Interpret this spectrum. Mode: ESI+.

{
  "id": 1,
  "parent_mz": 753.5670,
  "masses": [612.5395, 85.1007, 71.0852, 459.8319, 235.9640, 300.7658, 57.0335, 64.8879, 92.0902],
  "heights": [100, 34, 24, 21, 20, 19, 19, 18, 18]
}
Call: Not annotated.

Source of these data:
Organism or sample type: Homo sapiens
Instrument: Thermo Q Exactive Orbitrap
Extract: butanol-methanol 1:1
Genotype: empty vector control
Material: prostate cancer cells
Strain: CWR22res
Sample metadata: chromatography: Reversed phase; Acquity CSH C18 (100 x 2.1mm, 1.7um); condition: CWR22res_EV
Study: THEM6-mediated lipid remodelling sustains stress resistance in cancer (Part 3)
